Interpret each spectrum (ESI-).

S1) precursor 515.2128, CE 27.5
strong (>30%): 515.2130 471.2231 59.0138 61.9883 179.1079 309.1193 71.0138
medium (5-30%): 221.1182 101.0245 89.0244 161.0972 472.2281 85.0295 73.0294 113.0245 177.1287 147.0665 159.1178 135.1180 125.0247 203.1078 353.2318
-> Best ion formula, uncertain: C24H35O12-.

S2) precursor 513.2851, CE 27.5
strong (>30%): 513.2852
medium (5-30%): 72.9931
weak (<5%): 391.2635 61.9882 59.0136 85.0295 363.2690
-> Fragments: 391.2635 C27H35O2-, 72.9931 C2HO3-. Ion C30H41O7-, likely [M-H]- of C30H42O7; structure open.

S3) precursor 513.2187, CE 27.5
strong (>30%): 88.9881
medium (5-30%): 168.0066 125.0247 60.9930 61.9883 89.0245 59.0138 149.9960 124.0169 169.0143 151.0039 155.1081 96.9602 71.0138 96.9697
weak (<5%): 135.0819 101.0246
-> Best ion formula, uncertain: C21H37O14-.

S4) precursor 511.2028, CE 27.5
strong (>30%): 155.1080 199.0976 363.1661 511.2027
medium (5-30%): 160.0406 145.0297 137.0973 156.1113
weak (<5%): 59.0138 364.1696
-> Main product ions: 363.1661 C16H27O9-, 199.0976 C10H15O4-, 155.1080 C9H15O2-, 145.0297 C9H5O2-, 137.0973 C9H13O-, 59.0138 C2H3O2-. Best ion formula, uncertain: C21H35O14-.

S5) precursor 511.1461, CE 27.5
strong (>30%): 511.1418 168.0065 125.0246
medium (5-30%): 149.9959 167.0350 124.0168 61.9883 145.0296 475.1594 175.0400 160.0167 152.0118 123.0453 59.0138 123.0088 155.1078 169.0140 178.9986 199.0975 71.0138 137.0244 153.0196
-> Candidate ion formulas, none certain: C23H27O13- (score 0.79, explains 90%). Assuming C23H27O13-: fragment formulas: 175.0400 C10H7O3-, 167.0350 C8H7O4-, 145.0296 C9H5O2-, 125.0246 C6H5O3-.

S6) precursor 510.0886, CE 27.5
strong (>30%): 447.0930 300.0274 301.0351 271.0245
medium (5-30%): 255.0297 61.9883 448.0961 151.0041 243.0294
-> Fragment formulas: 301.0351 C15H9O7-, 243.0294 C13H7O5-. Best ion formula, uncertain: C21H20NO14-.

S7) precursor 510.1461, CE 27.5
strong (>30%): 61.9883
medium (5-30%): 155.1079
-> Candidate ion formulas, none certain: C19H28NO15- (score 0.89, explains 95%). Small ions: 155.1079 C9H15O2-.

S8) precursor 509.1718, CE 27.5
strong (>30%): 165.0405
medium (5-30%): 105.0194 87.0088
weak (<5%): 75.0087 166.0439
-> Small ions: 105.0194 C3H5O4-, 87.0088 C3H3O3-.

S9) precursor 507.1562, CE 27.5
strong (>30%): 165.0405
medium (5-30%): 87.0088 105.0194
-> Candidate ion formulas, none certain: C30H23N2O6- (score 0.15, explains 95%); C18H27N4O13- (score 0.10, explains 95%). Small ions: 105.0194 C3H5O4-, 87.0088 C3H3O3-.

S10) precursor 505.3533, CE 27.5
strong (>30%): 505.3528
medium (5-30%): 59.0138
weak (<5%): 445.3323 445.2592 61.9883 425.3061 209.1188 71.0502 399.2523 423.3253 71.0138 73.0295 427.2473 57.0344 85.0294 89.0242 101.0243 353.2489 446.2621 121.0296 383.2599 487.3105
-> Fragments: 445.3323 C28H45O4-, 59.0138 C2H3O2-. Best ion formula, uncertain: C30H49O6-.

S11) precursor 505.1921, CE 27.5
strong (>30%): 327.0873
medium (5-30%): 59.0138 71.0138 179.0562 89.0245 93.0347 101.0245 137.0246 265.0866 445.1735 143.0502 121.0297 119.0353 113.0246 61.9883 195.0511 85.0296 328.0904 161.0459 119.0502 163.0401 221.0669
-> Fragments: 179.0562 C6H11O6-, 101.0245 C4H5O3-, 93.0347 C6H5O-, 89.0245 C3H5O3-, 71.0138 C3H3O2-, 59.0138 C2H3O2-. Best ion formula, uncertain: C22H33O13-.

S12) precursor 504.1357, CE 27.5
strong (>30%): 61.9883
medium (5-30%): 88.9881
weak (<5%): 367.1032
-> Candidate ion formulas, none certain: C20H26NO14- (score 0.87, explains 90%); C21H30NO9S2- (score 0.10, explains 92%). Assuming C20H26NO14-: fragments: 367.1032 C17H19O9-, 88.9881 C2HO4-.

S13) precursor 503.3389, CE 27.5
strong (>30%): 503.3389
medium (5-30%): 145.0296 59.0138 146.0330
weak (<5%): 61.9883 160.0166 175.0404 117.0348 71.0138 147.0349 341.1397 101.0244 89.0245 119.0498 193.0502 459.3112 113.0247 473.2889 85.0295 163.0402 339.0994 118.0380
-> Small ions: 113.0247 C5H5O3-, 101.0244 C4H5O3-, 89.0245 C3H5O3-, 85.0295 C4H5O2-, 71.0138 C3H3O2-, 59.0138 C2H3O2-.

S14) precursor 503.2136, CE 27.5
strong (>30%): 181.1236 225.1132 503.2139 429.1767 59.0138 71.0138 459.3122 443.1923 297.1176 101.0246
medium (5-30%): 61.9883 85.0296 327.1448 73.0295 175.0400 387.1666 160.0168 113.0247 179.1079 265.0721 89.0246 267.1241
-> Assigned ions: 429.1767 C20H29O10-, 225.1132 C12H17O4-, 181.1236 C11H17O2-, 59.0138 C2H3O2-. Best ion formula, uncertain: C23H35O12-.

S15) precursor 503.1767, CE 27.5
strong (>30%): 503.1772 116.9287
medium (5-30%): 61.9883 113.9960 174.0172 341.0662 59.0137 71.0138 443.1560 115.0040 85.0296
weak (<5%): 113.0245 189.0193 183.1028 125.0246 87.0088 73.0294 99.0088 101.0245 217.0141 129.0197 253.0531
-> Assigned ions: 443.1560 C20H27O11-, 115.0040 C4H3O4-, 71.0138 C3H3O2-, 59.0137 C2H3O2-. Best ion formula, uncertain: C22H31O13-.

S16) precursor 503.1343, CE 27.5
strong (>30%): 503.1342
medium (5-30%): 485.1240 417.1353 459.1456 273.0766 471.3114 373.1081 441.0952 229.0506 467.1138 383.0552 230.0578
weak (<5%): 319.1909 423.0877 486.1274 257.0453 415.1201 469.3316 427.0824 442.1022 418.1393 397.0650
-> Assigned ions: 485.1240 C28H21O8-, 459.1456 C27H23O7-, 417.1353 C25H21O6-, 273.0766 C15H13O5-. Best ion formula, uncertain: C28H23O9-.

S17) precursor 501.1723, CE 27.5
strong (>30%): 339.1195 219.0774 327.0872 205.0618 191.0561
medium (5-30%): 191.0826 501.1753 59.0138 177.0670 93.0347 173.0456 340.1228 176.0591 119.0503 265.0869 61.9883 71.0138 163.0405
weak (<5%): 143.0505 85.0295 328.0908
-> Fragment formulas: 339.1195 C15H19N2O7-, 327.0872 C18H15O6-, 219.0774 C11H11N2O3-, 205.0618 C10H9N2O3-. Best ion formula, uncertain: C21H29N2O12-.

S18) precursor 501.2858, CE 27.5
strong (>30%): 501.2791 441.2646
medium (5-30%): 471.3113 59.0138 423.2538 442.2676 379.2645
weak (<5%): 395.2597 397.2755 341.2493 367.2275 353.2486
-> Candidate ion formulas, none certain: C29H41O7- (score 0.77, explains 72%). Top candidate: [M-H]- of C29H42O7. Assuming C29H41O7-: assigned ions: 441.2646 C27H37O5-, 423.2538 C27H35O4-, 59.0138 C2H3O2-. Precursor loses C2H4O2 to 441.2646.

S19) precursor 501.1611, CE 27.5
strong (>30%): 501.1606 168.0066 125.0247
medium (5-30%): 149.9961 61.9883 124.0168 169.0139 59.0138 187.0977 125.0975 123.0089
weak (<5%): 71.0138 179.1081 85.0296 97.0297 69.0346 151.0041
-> Fragments: 187.0977 C9H15O4-, 169.0139 C7H5O5-, 125.0975 C8H13O-, 125.0247 C6H5O3-, 71.0138 C3H3O2-, 59.0138 C2H3O2-. Best ion formula, uncertain: C22H29O13-.

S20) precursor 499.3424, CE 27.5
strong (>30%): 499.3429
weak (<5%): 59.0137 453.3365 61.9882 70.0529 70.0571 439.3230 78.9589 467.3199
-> The ion is C31H47O5-.

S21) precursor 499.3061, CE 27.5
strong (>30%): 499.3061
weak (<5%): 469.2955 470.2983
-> The ion is C30H43O6-.

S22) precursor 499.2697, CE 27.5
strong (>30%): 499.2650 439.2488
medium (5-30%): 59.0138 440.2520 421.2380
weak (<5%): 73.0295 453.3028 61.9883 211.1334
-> Precursor loses C2H4O2 to 439.2488. Small ions: 73.0295 C3H5O2-, 59.0138 C2H3O2-.
